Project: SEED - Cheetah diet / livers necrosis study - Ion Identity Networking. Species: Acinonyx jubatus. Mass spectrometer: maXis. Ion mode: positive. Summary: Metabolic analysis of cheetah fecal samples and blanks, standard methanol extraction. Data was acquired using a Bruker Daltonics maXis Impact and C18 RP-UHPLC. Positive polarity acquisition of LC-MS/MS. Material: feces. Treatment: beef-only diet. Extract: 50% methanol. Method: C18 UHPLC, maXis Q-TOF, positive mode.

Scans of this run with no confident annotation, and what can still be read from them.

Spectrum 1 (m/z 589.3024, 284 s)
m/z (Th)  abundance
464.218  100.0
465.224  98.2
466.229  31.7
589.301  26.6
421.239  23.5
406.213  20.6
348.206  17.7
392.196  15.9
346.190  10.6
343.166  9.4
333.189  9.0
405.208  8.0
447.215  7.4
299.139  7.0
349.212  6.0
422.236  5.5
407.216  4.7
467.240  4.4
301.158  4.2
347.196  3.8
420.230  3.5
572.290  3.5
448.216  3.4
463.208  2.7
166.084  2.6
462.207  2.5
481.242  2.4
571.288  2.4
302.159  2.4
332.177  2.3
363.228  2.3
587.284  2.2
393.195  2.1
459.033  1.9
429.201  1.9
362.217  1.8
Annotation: C33H41N4O6+; most likely C33H40N4O6 as [M+H]+. No structure assigned. Likely class: Tetrapyrroles and derivatives.
Peaks:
  m/z 299.139 C17H19N2O3+
  m/z 343.166 C19H23N2O4+
  m/z 346.190 C19H26N2O4+•
  m/z 348.206 C19H28N2O4+•
  m/z 392.196 C23H26N3O3+
  m/z 406.213 C24H28N3O3+
  m/z 464.218 C26H30N3O5+
  m/z 589.301 C33H41N4O6+ precursor
Ranked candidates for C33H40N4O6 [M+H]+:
  CC=C1C(=CC2=NC(=Cc3[nH]c(CC4NC(=O)C(CC)=C4C)c(C)c3CCC(=O)O)C(CCC(=O)O)=C2C)NC(=O)C1C (in silico): 0.13
  something else: 0.87

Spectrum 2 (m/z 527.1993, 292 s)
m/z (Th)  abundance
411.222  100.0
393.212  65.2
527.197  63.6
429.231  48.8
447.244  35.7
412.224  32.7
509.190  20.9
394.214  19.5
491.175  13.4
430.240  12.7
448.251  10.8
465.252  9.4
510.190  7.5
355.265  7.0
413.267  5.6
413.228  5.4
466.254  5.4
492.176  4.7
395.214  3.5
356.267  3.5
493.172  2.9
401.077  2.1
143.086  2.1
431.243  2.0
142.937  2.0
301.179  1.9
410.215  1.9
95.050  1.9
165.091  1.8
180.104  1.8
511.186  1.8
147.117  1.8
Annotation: Neutral losses: H2O to 509.190, SO3 to 447.244. Tentative formulas, best first: C23H35N4O6S2+, score 0.15.

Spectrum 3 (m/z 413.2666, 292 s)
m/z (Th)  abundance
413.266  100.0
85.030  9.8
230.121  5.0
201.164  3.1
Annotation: Tentative composition C24H38NaO4+. This scan alone may not settle the call.

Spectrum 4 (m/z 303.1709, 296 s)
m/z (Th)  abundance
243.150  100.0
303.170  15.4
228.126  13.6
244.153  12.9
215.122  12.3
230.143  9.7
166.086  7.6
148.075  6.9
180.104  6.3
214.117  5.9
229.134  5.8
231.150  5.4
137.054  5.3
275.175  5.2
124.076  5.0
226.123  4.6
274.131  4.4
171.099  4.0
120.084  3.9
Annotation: [M+H]+ of C17H22N2O3; a weak lead is CCC1=C(C)C(=O)NC1=Cc1[nH]c(C)c(CCC(=O)O)c1C or something close to it. Likely class: Tetrapyrroles and derivatives.
Peaks:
  m/z 124.076 C7H10NO+
  m/z 148.075 C9H10NO+
  m/z 166.086 C9H12NO2+
  m/z 226.123 C15H16NO+
  m/z 228.126 C14H16N2O+•
  m/z 229.134 C14H17N2O+
  m/z 231.150 C14H19N2O+
  m/z 243.150 C15H19N2O+
  m/z 303.170 C17H23N2O3+ precursor
Ranked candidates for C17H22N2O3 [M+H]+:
  CCC1=C(C)C(=O)NC1=Cc1[nH]c(C)c(CCC(=O)O)c1C: 0.20
  CCC1=C(CC)C(=Cc2[nH]cc(CCC(=O)O)c2C)NC1=O: 0.04
  CCC1=C(C)C(=O)NC1=Cc1cc(C)c(CCCC(=O)O)[nH]1: 0.03
  something else: 0.73

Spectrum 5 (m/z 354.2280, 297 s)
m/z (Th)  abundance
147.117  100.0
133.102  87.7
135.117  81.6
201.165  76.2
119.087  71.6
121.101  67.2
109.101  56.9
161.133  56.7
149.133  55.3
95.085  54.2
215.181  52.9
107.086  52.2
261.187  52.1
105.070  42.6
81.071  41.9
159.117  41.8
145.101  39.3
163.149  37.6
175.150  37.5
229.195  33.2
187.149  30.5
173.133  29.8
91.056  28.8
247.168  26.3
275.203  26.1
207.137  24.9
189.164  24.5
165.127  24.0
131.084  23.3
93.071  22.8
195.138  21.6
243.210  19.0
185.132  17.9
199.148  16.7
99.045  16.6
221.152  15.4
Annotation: Tentative composition C19H32NO5+. Likely class: Fatty Acyls. This scan alone may not settle the call.
Peaks:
  m/z 93.071 C7H9+
  m/z 95.085 C7H11+
  m/z 99.045 C5H7O2+
  m/z 105.070 C8H9+
  m/z 107.086 C8H11+
  m/z 109.101 C8H13+
  m/z 119.087 C9H11+
  m/z 121.101 C9H13+
  m/z 133.102 C10H13+
  m/z 135.117 C10H15+
  m/z 145.101 C11H13+
  m/z 147.117 C11H15+
  m/z 149.133 C11H17+
  m/z 159.117 C12H15+
  m/z 161.133 C12H17+
  m/z 163.149 C12H19+
  m/z 165.127 C11H17O+
  m/z 173.133 C13H17+
  m/z 185.132 C14H17+
  m/z 187.149 C14H19+
  m/z 189.164 C14H21+
  m/z 195.138 C12H19O2+
  m/z 215.181 C16H23+
  m/z 229.195 C17H25+
  m/z 243.210 C18H27+

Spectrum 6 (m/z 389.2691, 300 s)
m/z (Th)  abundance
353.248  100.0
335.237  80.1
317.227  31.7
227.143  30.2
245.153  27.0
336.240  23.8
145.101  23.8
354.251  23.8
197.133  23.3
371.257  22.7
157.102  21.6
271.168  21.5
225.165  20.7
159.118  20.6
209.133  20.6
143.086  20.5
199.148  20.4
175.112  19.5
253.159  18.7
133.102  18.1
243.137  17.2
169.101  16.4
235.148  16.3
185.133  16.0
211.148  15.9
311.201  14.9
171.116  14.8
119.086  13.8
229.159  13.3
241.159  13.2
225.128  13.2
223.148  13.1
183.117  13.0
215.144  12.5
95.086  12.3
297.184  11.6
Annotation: [M+H-H2O]+ of C24H38O5, probably 7-Ketodeoxycholic acid, CC(CCC(=O)O)C1CCC2C3C(=O)CC4CC(O)CCC4(C)C3CC(O)C12C. Likely class: Steroids and steroid derivatives.
Peaks:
  m/z 95.086 C7H11+
  m/z 119.086 C9H11+
  m/z 133.102 C10H13+
  m/z 143.086 C11H11+
  m/z 145.101 C11H13+
  m/z 157.102 C12H13+
  m/z 159.118 C12H15+
  m/z 169.101 C13H13+
  m/z 171.116 C13H15+
  m/z 175.112 C12H15O+
  m/z 183.117 C14H15+
  m/z 185.133 C14H17+
  m/z 197.133 C15H17+
  m/z 199.148 C15H19+
  m/z 209.133 C16H17+
  m/z 211.148 C16H19+
  m/z 215.144 C15H19O+
  m/z 225.165 C17H21+
  m/z 227.143 C16H19O+
  m/z 229.159 C16H21O+
  m/z 241.159 C17H21O+
  m/z 243.137 C16H19O2+
  m/z 245.153 C16H21O2+
  m/z 311.201 C21H27O2+
  m/z 317.227 C24H29+
  m/z 335.237 C24H31O+
  m/z 353.248 C24H33O2+
Ranked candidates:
  7-Ketodeoxycholic acid, CC(CCC(=O)O)C1CCC2C3C(=O)CC4CC(O)CCC4(C)C3CC(O)C12C as [M+H-H2O]+: 0.74
  9(11),(5beta)-Cholenic acid-3alpha-ol-12-one, CC(CCC(=O)O)C1CCC2C3CCC4CC(O)CCC4(C)C3=CC(=O)C12C as [M+H]+: 0.04
  something else: 0.22

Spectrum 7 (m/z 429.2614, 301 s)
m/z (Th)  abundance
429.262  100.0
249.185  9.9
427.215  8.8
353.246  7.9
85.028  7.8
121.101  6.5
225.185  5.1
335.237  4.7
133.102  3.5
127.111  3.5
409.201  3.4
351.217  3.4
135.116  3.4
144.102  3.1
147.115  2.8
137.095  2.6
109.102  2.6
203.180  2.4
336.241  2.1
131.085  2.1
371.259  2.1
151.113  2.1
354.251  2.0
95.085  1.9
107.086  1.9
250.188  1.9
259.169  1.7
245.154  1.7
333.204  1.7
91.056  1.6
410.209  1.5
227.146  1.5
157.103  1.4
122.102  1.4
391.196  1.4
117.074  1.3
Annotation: C24H38NaO5+; most likely C24H38O5 as [M+Na]+. No structure assigned.
Peaks:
  m/z 85.028 C4H5O2+
  m/z 95.085 C7H11+
  m/z 107.086 C8H11+
  m/z 109.102 C8H13+
  m/z 121.101 C9H13+
  m/z 127.111 C8H15O+
  m/z 131.085 C10H11+
  m/z 133.102 C10H13+
  m/z 135.116 C10H15+
  m/z 137.095 C7H14NaO+
  m/z 151.113 C10H15O+
  m/z 203.180 C15H23+
  m/z 225.185 C14H25O2+
  m/z 245.154 C16H21O2+
  m/z 249.185 C16H25O2+
  m/z 259.169 C17H23O2+
  m/z 333.204 C18H30NaO4+
  m/z 335.237 C24H31O+
  m/z 351.217 C20H31O5+
  m/z 353.246 C22H34NaO2+
  m/z 371.259 C24H35O3+
  m/z 429.262 C24H38NaO5+ precursor
Ranked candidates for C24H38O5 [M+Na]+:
  3alpha,6beta,7beta-Trihydroxy-5beta-chol-22-en-24-oic Acid, CC(C=CC(=O)O)C1CCC2C3C(O)C(O)C4CC(O)CCC4(C)C3CCC12C: 0.08
  3-alpha-7-beta-12-keto, CC(CCC(=O)O)C1CCC2C3C(O)CC4CC(O)CCC4(C)C3CC(=O)C12C: 0.06
  something else: 0.86

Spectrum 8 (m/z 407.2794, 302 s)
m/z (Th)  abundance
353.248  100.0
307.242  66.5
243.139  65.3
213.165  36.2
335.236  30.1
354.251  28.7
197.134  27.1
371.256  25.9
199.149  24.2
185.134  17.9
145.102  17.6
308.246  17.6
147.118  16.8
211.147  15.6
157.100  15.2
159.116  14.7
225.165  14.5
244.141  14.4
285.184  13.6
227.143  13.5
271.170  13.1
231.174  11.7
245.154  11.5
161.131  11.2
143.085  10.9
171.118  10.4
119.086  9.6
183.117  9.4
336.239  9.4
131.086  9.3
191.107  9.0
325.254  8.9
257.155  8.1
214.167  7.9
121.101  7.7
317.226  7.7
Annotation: Composition C24H39O5+; not identified further. This scan alone may not settle the call.
